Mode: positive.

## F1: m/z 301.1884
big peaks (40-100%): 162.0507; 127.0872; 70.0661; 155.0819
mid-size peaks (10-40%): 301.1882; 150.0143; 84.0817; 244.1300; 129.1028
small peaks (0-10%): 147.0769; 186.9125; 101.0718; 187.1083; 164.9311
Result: Fragments with one fitting formula: 155.0819 C7H11N2O2+, 147.0769 C5H11N2O3+, 129.1028 C6H13N2O+, 127.0872 C6H11N2O+, 101.0718 C4H9N2O+, 84.0817 C5H10N+. Formula: undetermined. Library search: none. Eluted at 40 s.

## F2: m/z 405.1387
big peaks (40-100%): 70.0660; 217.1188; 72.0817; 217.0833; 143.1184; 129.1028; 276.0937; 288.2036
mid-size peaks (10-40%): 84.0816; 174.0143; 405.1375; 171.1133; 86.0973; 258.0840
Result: Fragments with one fitting formula: 171.1133 C8H15N2O2+, 143.1184 C7H15N2O+, 129.1028 C6H13N2O+, 86.0973 C5H12N+, 84.0816 C5H10N+. Possible markers: 86.0973 (leucine or isoleucine immonium), 84.0816 (lysine or pipecolate immonium). Formula: undetermined. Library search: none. Eluted at 41 s.

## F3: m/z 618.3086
big peaks (40-100%): 129.1028 [C6H13N2O+]; 187.1083 [C8H15N2O3+]; 84.0816 [C5H10N+]; 70.0660 [C4H8N+]
mid-size peaks (10-40%): 240.1348 [C11H18N3O3+]; 72.0817 [C4H10N+]; 244.1296 [C10H18N3O4+]; 127.0872 [C6H11N2O+]; 102.0558 [C4H8NO2+]; 357.2144 [C16H29N4O5+]; 155.0820 [C7H11N2O2+]; 84.0452 [C4H6NO+]; 258.1455 [C11H20N3O4+]; 86.0609 [C4H8NO+]
Result: Tentative composition C29H44N7O6S+. Confidence 0.57. Eluted at 42 s.

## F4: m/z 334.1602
big peaks (40-100%): 72.0817 [C4H10N+]; 159.1133 [C7H15N2O2+]; 201.1240 [C9H17N2O3+]
mid-size peaks (10-40%): 217.0826 [C8H13N2O5+]; 148.0609 [C5H10NO4+]; 86.0972 [C5H12N+]; 187.1084 [C8H15N2O3+]; 229.1189 [C10H17N2O4+]; 102.0557 [C4H8NO2+]; 129.1028 [C6H13N2O+]; 173.1290 [C8H17N2O2+]; 84.0452 [C4H6NO+]; 171.0770 [C7H11N2O3+]; 189.0874 [C7H13N2O4+]
Result: [M+H]+ of C13H23N3O7; a weak lead is Ser-Val-Glu, CC(C)C(NC(=O)C(N)CO)C(=O)NC(CCC(=O)O)C(=O)O or something close to it. Confidence 0.50. Eluted at 43 s.
Chance of each structure for C13H23N3O7 [M+H]+: Ser-Val-Glu, CC(C)C(NC(=O)C(N)CO)C(=O)NC(CCC(=O)O)C(=O)O 50% | Val-Ser-Glu, CC(C)C(N)C(=O)NC(CO)C(=O)NC(CCC(=O)O)C(=O)O 3% | none of these 47%

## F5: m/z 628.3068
big peaks (40-100%): 70.0661 [C4H8N+]; 127.0872 [C6H11N2O+]
mid-size peaks (10-40%): 175.1196 [C6H15N4O2+]; 155.0820 [C7H11N2O2+]
small peaks (0-10%): 116.0712 [C5H10NO2+]; 171.0771 [C7H11N2O3+]; 628.3089 [precursor]; 86.0610 [C4H8NO+]; 60.0566; 250.1191 [C12H16N3O3+]; 158.0934 [C6H12N3O2+]; 112.0878 [C5H10N3+]; 215.1146; 115.0875
Result: Tentative composition C25H42N9O10+. Likely class: Polypeptides. Confidence 0.83. Eluted at 45 s.

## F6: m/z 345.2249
big peaks (40-100%): 345.2255 [precursor]; 175.1196 [C6H15N4O2+]; 143.1184 [C7H15N2O+]; 70.0661 [C4H8N+]
mid-size peaks (10-40%): 158.0930 [C6H12N3O2+]; 86.0973 [C5H12N+]; 129.1028 [C6H13N2O+]; 116.0713 [C5H10NO2+]; 60.0566; 310.1881 [C14H24N5O3+ loss of H2O + NH3]; 102.0557 [C4H8NO2+]; 84.0816 [C5H10N+]
small peaks (0-10%): 112.0876 [C5H10N3+]; 171.1133 [C8H15N2O2+]
Result: [M+H]+ of C14H28N6O4; a weak lead is Gly-Ile-Arg, CCC(C)C(NC(=O)CN)C(=O)NC(CCCN=C(N)N)C(=O)O or something close to it. Likely class: Polypeptides. Confidence 0.52. Eluted at 48 s.

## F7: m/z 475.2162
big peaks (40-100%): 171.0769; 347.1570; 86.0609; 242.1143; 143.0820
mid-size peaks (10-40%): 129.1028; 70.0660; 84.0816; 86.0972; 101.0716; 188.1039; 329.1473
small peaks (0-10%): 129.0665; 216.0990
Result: Fragments with one fitting formula: 171.0769 C7H11N2O3+, 143.0820 C6H11N2O2+, 129.1028 C6H13N2O+, 129.0665 C5H9N2O2+, 101.0716 C4H9N2O+, 86.0972 C5H12N+, 86.0609 C4H8NO+, 84.0816 C5H10N+. Possible markers: 84.0816 (lysine or pipecolate immonium). Formula: undetermined. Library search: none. Eluted at 48 s.

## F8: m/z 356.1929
big peaks (40-100%): 225.0989 [C9H13N4O3+]; 110.0720 [C5H8N3+]
mid-size peaks (10-40%): 208.0724 [C9H10N3O3+]; 70.0661 [C4H8N+]; 356.1942 [precursor]; 156.0772 [C6H10N3O2+]; 84.0816 [C5H10N+]; 197.1040 [C8H13N4O2+]; 129.1029 [C6H13N2O+]; 167.0933 [C7H11N4O+]; 152.0824 [C7H10N3O+]; 166.0616 [C7H8N3O2+]; 179.0934 [C8H11N4O+]; 269.1614 [C12H21N4O3+ loss of C3H5NO2]
Result: [M+H]+ of C15H25N5O5; a weak lead is CC(C)CC(NC(=O)C(Cc1cnc[nH]1)NC(=O)C(N)CO)C(=O)O or something close to it. Confidence 0.52. Eluted at 49 s.
Chance of each structure for C15H25N5O5 [M+H]+: CCC(C)C(NC(=O)C(Cc1cnc[nH]1)NC(=O)C(N)CO)C(=O)O 11% | CC(C)CC(NC(=O)C(Cc1cnc[nH]1)NC(=O)C(N)CO)C(=O)O 4% | none of these 85%

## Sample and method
Organism: Bifidobacterium longum
Mass spectrometer: Q Exactive
Preparation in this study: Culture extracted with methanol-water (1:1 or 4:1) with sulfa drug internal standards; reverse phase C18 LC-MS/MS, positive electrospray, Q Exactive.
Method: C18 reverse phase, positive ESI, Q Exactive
Strain: ATCC 15697
Treatment: no chemical mixture (control)
Extract: methanol-water 1:1
Time: 24 h
Project: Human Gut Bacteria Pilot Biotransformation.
Tags: biotransformation, hamburger
